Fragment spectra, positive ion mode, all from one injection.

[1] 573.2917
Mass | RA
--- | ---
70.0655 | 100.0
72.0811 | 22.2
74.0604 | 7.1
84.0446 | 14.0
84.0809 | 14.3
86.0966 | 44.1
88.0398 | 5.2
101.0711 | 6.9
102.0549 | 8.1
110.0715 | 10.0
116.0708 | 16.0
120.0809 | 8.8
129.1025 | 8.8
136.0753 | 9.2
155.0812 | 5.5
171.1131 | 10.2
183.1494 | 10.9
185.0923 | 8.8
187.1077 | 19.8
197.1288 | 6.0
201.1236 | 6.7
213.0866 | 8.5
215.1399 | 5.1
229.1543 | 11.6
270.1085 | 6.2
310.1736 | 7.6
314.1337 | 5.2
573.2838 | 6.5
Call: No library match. No confident formula. Fragments with one fitting formula: 116.0708 C5H10NO2+, 102.0549 C4H8NO2+, 101.0711 C4H9N2O+, 88.0398 C3H6NO2+, 86.0966 C5H12N+, 84.0809 C5H10N+, 84.0446 C4H6NO+, 74.0604 C3H8NO+, 72.0811 C4H10N+, 70.0655 C4H8N+. Elutes at 102 s.

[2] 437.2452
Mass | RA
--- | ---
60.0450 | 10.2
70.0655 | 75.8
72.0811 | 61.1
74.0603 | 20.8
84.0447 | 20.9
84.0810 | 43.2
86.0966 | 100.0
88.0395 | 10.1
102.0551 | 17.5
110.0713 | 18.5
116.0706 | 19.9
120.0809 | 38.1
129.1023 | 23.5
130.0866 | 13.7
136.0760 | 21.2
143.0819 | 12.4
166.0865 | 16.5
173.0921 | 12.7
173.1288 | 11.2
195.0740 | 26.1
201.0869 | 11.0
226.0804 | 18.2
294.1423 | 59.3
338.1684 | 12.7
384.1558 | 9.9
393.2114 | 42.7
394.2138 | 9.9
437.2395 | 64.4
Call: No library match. No confident formula. Fragments with one fitting formula: 116.0706 C5H10NO2+, 102.0551 C4H8NO2+, 88.0395 C3H6NO2+, 86.0966 C5H12N+, 84.0810 C5H10N+, 84.0447 C4H6NO+, 74.0603 C3H8NO+, 72.0811 C4H10N+, 70.0655 C4H8N+, 60.0450 C2H6NO+. Elutes at 104 s.

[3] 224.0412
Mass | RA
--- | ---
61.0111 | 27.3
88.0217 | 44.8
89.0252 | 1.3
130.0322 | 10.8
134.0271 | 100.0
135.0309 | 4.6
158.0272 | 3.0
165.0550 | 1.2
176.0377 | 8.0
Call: [M+H]+ of C7H13NO3S2; best candidate, uncertain: 2-acetamido-3-(methylsulfanylmethylsulfanyl)propanoic acid, CSCSCC(NC(C)=O)C(=O)O. Class: Carboxylic acids and derivatives. Estimated probability 0.68. Elutes at 104 s.
Possible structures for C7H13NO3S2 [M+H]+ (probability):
- 2-acetamido-3-(methylsulfanylmethylsulfanyl)propanoic acid, CSCSCC(NC(C)=O)C(=O)O 0.68
- not listed 0.32
Annotated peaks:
- 61.0111 C2H5S+
- 88.0217 C3H6NS+
- 130.0322 C5H8NOS+ loss of C2H6O2S
- 134.0271 C4H8NO2S+ loss of C3H6OS
- 176.0377 C6H10NO3S+ loss of CH4S

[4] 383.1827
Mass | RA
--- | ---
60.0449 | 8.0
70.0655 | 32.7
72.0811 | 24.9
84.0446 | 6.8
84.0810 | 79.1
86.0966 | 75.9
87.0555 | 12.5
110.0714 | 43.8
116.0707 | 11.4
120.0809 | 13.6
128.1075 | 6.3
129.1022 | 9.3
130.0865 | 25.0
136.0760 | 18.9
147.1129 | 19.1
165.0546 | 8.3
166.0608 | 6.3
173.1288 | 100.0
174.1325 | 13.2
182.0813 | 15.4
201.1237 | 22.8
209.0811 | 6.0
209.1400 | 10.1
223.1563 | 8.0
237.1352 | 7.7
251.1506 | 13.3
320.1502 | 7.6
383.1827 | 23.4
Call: Ion formula probably C18H27N2O7+. Estimated probability 0.50. Elutes at 109 s.
Annotated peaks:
- 60.0449 C2H6NO+
- 70.0655 C4H8N+
- 72.0811 C4H10N+
- 84.0446 C4H6NO+
- 84.0810 C5H10N+
- 86.0966 C5H12N+
- 87.0555 C3H7N2O+
- 116.0707 C5H10NO2+
- 128.1075 C7H14NO+
- 129.1022 C6H13N2O+
- 130.0865 C6H12NO2+
- 136.0760 C8H10NO+
- 147.1129 C6H15N2O2+
- 165.0546 C9H9O3+
- 173.1288 C8H17N2O2+
- 182.0813 C9H12NO3+
- 201.1237 C9H17N2O3+
- 209.0811 C11H13O4+
- 209.1400 C9H21O5+
- 251.1506 C11H23O6+
- 320.1502 C17H22NO5+ loss of CH5NO2
- 383.1827 C18H27N2O7+ precursor

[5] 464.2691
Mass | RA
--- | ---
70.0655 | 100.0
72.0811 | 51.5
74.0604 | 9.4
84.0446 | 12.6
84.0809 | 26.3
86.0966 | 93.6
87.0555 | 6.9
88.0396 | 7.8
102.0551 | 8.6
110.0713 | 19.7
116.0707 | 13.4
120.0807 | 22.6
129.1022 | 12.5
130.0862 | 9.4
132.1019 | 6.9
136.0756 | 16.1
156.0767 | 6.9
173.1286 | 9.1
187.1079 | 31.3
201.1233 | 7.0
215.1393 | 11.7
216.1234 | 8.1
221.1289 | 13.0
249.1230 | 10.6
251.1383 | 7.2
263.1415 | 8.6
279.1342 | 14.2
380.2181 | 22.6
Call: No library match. No confident formula. Fragments with one fitting formula: 116.0707 C5H10NO2+, 102.0551 C4H8NO2+, 88.0396 C3H6NO2+, 87.0555 C3H7N2O+, 86.0966 C5H12N+, 84.0809 C5H10N+, 84.0446 C4H6NO+, 74.0604 C3H8NO+, 72.0811 C4H10N+, 70.0655 C4H8N+. Elutes at 112 s.

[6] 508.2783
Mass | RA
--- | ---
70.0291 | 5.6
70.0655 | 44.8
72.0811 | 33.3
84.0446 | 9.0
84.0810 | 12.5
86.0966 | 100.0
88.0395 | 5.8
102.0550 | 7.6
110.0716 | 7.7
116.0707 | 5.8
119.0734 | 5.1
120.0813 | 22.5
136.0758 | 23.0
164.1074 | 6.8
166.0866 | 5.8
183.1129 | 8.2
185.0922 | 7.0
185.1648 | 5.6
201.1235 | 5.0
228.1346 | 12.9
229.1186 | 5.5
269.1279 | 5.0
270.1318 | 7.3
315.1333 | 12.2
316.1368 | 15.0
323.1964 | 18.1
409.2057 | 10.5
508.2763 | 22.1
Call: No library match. No confident formula. Fragments with one fitting formula: 116.0707 C5H10NO2+, 102.0550 C4H8NO2+, 88.0395 C3H6NO2+, 86.0966 C5H12N+, 84.0810 C5H10N+, 84.0446 C4H6NO+, 72.0811 C4H10N+, 70.0655 C4H8N+, 70.0291 C3H4NO+. Elutes at 118 s.

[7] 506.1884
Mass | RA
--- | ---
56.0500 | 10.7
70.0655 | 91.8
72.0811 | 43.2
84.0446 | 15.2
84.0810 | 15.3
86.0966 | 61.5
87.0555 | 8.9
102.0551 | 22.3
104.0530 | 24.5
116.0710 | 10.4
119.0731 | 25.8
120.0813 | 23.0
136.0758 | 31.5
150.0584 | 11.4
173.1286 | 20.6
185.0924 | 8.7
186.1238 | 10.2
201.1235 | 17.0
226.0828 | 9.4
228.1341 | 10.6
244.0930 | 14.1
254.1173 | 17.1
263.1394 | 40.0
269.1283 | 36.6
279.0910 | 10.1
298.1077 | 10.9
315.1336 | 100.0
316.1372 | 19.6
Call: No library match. No confident formula. Fragments with one fitting formula: 116.0710 C5H10NO2+, 102.0551 C4H8NO2+, 87.0555 C3H7N2O+, 86.0966 C5H12N+, 84.0810 C5H10N+, 84.0446 C4H6NO+, 72.0811 C4H10N+, 70.0655 C4H8N+, 56.0500 C3H6N+. Elutes at 120 s.

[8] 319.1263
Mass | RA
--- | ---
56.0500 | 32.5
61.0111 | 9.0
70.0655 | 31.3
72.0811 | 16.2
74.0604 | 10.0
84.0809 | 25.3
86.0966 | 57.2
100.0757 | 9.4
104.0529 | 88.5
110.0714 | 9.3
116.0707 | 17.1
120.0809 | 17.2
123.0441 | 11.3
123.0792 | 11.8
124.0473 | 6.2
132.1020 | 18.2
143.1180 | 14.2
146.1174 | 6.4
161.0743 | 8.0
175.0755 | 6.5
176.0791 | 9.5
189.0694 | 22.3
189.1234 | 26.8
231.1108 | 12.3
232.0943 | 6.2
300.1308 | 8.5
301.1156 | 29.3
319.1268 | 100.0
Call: Likely formula C14H20N2O5 ([M+Na]+, ion C14H20N2NaO5+). This scan alone may not settle the call. Estimated probability 0.86. Elutes at 123 s.
Possible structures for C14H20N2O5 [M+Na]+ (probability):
- CC(=O)NC(CCCCn1c(C=O)ccc1CO)C(=O)O (in silico) 0.16
- CC=CC1CC(C(=O)O)N2C(=O)CC(O)C(NC(C)=O)C12 0.05
- not listed 0.79
Annotated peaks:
- 56.0500 C3H6N+
- 70.0655 C4H8N+
- 72.0811 C4H10N+
- 74.0604 C3H8NO+
- 84.0809 C5H10N+
- 86.0966 C5H12N+
- 100.0757 C5H10NO+
- 116.0707 C5H10NO2+
- 123.0441 C7H7O2+
- 123.0792 C6H12NaO+
- 132.1020 C6H14NO2+
- 143.1180 C7H15N2O+
- 146.1174 C7H16NO2+
- 175.0755 C11H11O2+
- 189.1234 C8H17N2O3+
- 231.1108 C11H16N2NaO2+ loss of C3H4O3
- 232.0943 C11H15NNaO3+ loss of C3H5NO2
- 301.1156 C14H18N2NaO4+ loss of H2O
- 319.1268 C14H20N2NaO5+ precursor

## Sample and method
Source: Mus musculus
MS platform: QExactive
Study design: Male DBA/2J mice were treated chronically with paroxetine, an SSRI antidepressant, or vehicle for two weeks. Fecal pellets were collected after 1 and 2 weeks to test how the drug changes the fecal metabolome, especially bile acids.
Sample: strain: DBA/2J; material: feces; time: 2 weeks
Study: Mouse Paroxetine administration
Tags: fecal metabolome, paroxetine, mouse
